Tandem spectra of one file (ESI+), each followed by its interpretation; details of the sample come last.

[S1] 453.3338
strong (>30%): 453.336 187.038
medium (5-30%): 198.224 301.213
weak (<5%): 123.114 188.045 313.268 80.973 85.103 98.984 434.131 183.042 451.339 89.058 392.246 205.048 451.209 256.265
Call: Ion formula C30H45O3+; adduct and structure open. This scan alone may not settle the call. RT = 9.2 min.
Peak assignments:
m/z 187.038 C11H7O3+
m/z 453.336 C30H45O3+ (precursor)

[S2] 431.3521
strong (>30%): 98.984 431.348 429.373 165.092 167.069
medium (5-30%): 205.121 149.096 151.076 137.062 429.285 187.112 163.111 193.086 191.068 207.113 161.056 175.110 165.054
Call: Ion formula C28H47O3+; adduct and structure open. This scan alone may not settle the call. RT = 9.2 min

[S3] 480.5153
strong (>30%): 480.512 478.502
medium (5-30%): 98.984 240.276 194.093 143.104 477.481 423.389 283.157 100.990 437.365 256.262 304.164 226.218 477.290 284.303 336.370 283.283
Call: Ion formula probably C32H66NO+. This scan alone may not settle the call. RT = 9.2 min

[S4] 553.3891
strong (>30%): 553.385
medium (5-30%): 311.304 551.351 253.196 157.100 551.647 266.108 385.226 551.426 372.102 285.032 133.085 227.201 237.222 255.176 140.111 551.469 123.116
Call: Ion formula probably C33H54NaO5+. Another ion of the same compound would help confirm this. RT = 9.3 min

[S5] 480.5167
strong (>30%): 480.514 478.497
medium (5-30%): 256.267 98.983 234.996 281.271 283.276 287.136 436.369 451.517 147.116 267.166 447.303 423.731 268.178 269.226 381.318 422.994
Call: Ion formula probably C32H66NO+. This scan alone may not settle the call. RT = 9.3 min

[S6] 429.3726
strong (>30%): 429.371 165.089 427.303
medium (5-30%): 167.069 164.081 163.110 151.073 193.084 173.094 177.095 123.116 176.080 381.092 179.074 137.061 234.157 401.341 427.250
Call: Ion formula probably C29H49O2+. Some main peaks are unassigned, so the spectrum may be mixed. RT = 9.3 min

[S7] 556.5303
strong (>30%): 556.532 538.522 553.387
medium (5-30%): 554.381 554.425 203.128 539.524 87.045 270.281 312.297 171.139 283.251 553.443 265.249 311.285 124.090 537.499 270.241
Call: Ion formula probably C34H70NO4+. RT = 9.3 min

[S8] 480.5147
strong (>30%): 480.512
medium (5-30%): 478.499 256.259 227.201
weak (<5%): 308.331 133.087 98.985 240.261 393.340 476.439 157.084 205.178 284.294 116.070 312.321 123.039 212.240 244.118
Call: Ion formula probably C32H66NO+. RT = 9.4 min

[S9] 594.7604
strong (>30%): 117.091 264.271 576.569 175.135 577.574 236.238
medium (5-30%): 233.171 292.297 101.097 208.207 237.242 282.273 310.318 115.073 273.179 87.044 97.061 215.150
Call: By mass alone: 117.091 C6H13O2+, 101.097 C6H13O+, 87.044 C4H7O2+. No confident formula. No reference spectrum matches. RT = 9.4 min

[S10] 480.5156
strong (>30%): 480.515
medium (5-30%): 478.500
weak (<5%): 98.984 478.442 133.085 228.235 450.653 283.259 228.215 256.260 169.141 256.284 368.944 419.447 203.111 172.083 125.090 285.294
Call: Ion formula probably C32H66NO+. This scan alone may not settle the call. RT = 9.4 min

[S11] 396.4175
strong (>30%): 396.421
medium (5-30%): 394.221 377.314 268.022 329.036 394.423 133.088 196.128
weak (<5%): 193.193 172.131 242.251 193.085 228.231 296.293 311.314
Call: Ion formula probably C26H54NO+. This scan alone may not settle the call. RT = 9.4 min

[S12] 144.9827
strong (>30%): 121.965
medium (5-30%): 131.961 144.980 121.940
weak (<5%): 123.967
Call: Likely inorganic or metal-containing ion. RT = 9.5 min

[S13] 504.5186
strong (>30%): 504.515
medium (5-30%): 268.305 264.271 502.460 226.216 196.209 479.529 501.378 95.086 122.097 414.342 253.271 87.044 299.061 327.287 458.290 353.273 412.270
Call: By mass alone: 122.097 C8H12N+, 95.086 C7H11+, 87.044 C4H7O2+. No confident formula. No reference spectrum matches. RT = 9.5 min

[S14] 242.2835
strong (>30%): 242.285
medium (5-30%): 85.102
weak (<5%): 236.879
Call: Ion formula C16H36N+; adduct and structure open. This scan alone may not settle the call. RT = 9.7 min.
Peak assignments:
m/z 85.102 C6H13+
m/z 242.285 C16H36N+ (precursor)

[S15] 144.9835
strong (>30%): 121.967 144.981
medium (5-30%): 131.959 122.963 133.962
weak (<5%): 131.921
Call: Ion formula probably C5H2N2NaS+. This scan alone may not settle the call. Some main peaks are unassigned, so the spectrum may be mixed. RT = 9.8 min

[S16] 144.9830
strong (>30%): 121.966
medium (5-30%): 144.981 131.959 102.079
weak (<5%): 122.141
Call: Ion formula C5H2N2NaS+; adduct and structure open. Some main peaks are unassigned, so the spectrum may be mixed. RT = 9.8 min

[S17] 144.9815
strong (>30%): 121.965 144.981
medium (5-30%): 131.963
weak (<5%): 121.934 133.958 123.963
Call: Likely inorganic or metal-containing ion. RT = 9.8 min

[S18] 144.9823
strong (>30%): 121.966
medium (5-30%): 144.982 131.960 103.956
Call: Likely inorganic or metal-containing ion. RT = 9.9 min

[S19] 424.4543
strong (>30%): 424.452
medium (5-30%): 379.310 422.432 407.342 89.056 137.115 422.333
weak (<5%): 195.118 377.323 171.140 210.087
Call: Ion formula probably C28H58NO+. This scan alone may not settle the call. RT = 10.0 min

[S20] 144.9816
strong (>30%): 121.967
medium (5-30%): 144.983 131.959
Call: Likely inorganic or metal-containing ion. RT = 10.0 min

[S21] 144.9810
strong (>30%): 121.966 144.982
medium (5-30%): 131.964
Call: Likely inorganic or metal-containing ion. RT = 10.0 min

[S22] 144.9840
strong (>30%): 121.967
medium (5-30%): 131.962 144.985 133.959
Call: Ion formula probably C5H2N2NaS+. This scan alone may not settle the call. Some main peaks are unassigned, so the spectrum may be mixed. RT = 10.0 min

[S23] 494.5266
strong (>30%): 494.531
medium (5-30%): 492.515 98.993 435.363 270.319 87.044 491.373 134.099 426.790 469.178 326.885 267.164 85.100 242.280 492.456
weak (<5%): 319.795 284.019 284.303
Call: By mass alone: 87.044 C4H7O2+, 85.100 C6H13+. No confident formula. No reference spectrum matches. RT = 10.1 min

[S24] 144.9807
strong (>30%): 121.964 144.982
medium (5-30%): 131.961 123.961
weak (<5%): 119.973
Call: Likely inorganic or metal-containing ion. RT = 10.1 min

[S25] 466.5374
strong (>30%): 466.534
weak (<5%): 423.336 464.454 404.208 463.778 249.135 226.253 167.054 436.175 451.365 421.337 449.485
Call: Ion formula probably C32H68N+. This scan alone may not settle the call. RT = 10.1 min

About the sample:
Sample origin: Homo sapiens
Instrument: maXis
Study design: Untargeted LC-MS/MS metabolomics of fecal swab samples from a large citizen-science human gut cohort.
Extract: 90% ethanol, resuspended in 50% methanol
Material: feces
Study: AmericanGut3K dataset
MassIVE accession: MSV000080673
